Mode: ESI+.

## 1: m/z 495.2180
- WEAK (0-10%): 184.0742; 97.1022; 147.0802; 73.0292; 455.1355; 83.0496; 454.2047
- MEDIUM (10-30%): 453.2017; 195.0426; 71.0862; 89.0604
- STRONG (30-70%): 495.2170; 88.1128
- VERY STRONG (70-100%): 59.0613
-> Small ions: 97.1022 C7H13+, 89.0604 C4H9O2+, 88.1128 C5H14N+, 71.0862 C5H11+, 59.0613 C2H7N2+. Ranked ion formulas (unconfirmed): C20H35N2O12+ (score 0.11, explains 78%). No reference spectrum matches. tR 153 s.

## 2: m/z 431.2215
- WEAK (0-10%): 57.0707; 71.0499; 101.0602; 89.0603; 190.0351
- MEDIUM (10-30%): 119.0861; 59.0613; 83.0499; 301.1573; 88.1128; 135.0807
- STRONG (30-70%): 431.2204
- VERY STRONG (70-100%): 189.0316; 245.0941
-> Small ions: 119.0861 C9H11+, 89.0603 C4H9O2+, 88.1128 C5H14N+, 59.0613 C2H7N2+, 57.0707 C4H9+. No confident formula. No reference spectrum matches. tR 154 s.

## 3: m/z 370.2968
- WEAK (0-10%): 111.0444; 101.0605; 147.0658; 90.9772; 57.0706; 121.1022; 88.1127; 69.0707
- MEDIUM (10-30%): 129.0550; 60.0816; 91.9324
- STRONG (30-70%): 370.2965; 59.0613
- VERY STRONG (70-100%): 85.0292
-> The ion is C21H40NO4+. Likely class: Fatty Acyls. (p = 0.97). tR 154 s.

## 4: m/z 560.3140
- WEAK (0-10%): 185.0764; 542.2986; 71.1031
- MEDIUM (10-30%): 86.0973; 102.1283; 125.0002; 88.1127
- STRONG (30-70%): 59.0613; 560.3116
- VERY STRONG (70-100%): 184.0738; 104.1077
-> Small ions: 104.1077 C5H14NO+, 102.1283 C6H16N+, 88.1127 C5H14N+, 86.0973 C5H12N+, 59.0613 C2H7N2+. Possible markers: 104.1077 (choline). No confident formula. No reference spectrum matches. tR 154 s.

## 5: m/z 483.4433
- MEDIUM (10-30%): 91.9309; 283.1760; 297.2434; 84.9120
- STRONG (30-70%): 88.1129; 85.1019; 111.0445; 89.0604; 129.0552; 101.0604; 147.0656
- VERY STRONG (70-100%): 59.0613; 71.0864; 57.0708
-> Likely formula C30H58O4 ([M+H]+, ion C30H59O4+). Likely class: Fatty Acyls. A better scan would help confirm this. (p = 0.91). tR 155 s.
Possible structures for C30H58O4 [M+H]+ (probability): bis(10-methylundecyl) hexanedioate, CC(C)CCCCCCCCCOC(=O)CCCCC(=O)OCCCCCCCCCC(C)C 0.15; didodecyl hexanedioate, CCCCCCCCCCCCOC(=O)CCCCC(=O)OCCCCCCCCCCCC 0.14; bis(2-ethyldecyl) hexanedioate, CCCCCCCCC(CC)COC(=O)CCCCC(=O)OCC(CC)CCCCCCCC 0.04; bis(2-butyloctyl) hexanedioate, CCCCCCC(CCCC)COC(=O)CCCCC(=O)OCC(CCCC)CCCCCC 0.04; none of these 0.63

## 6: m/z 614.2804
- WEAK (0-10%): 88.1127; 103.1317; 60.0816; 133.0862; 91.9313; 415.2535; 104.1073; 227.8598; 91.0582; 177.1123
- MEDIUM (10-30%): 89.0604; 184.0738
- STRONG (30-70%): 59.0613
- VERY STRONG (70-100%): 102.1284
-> Small ions: 102.1284 C6H16N+, 89.0604 C4H9O2+, 88.1127 C5H14N+, 60.0816 C3H10N+, 59.0613 C2H7N2+. No confident formula. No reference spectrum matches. tR 155 s.

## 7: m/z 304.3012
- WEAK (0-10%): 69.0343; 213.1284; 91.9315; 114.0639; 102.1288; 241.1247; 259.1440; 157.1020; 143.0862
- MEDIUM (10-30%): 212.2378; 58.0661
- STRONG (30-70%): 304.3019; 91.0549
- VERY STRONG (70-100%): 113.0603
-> The ion is C21H38N+. tR 156 s.

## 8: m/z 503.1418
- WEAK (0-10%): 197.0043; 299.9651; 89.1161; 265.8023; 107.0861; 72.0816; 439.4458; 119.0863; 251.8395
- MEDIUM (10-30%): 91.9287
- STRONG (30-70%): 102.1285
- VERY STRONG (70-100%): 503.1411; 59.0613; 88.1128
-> Small ions: 107.0861 C8H11+, 102.1285 C6H16N+, 88.1128 C5H14N+, 59.0613 C2H7N2+. No confident formula. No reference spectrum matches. tR 156 s.

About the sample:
Species: Homo sapiens
Acquired on: Q-Exactive
Preparation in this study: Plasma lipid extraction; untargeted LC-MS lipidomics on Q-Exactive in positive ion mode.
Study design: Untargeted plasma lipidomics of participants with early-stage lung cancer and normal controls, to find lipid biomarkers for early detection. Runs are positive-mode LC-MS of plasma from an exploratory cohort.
Clinical group: early-stage lung cancer
Material: plasma
Method: positive mode LC-MS, Q-Exactive
Title: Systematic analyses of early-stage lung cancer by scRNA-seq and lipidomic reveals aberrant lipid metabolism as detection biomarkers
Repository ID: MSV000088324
